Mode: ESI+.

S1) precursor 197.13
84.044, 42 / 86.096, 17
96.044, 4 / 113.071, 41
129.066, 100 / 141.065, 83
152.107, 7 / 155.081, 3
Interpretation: Fragments with one fitting formula: 141.065 C6H9N2O2+, 129.066 C5H9N2O2+, 84.044 C4H6NO+. tR 347 s.

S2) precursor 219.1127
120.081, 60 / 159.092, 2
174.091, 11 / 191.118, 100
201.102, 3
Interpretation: Fragments with one fitting formula: 120.081 C8H10N+. tR 341 s.

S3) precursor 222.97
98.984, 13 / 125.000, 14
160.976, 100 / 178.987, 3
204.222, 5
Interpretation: Likely calcium adduct ion: CaC8H6NO2Cl+. Estimated probability 0.63. tR 344 s.

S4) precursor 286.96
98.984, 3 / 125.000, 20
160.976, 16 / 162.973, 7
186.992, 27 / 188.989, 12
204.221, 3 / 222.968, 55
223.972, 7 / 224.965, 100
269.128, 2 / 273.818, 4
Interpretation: Reads as inorganic or metal-containing ion. Estimated probability 0.80. tR 333 s.

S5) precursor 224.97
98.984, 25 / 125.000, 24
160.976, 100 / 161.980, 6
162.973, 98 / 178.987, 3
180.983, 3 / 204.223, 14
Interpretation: Reads as inorganic or metal-containing ion. Estimated probability 0.80. tR 334 s.

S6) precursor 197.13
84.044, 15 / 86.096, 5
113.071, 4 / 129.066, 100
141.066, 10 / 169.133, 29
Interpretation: Fragments with one fitting formula: 169.133 C9H17N2O+, 129.066 C5H9N2O2+, 84.044 C4H6NO+. tR 327 s.

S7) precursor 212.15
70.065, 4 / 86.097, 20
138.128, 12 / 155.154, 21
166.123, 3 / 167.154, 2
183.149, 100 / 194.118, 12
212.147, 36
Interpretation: No confident match or formula. tR 361 s.

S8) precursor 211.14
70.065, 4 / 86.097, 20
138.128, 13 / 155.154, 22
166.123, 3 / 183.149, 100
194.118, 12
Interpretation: Fragments with one fitting formula: 155.154 C9H19N2+, 138.128 C9H16N+, 86.097 C5H12N+. tR 359 s.

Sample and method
Species named by the depositors: Bacteria
Mass spectrometer: LTQ Orbitrap
Method: LTQ Orbitrap positive mode
Material: fermentation extract (cells and resin, ethyl acetate)
Medium: ISP-2 broth with sea salt
Strain: isolate KP088
Data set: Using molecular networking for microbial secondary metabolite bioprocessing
Keywords: Actinomycetes, Bacillus
Repository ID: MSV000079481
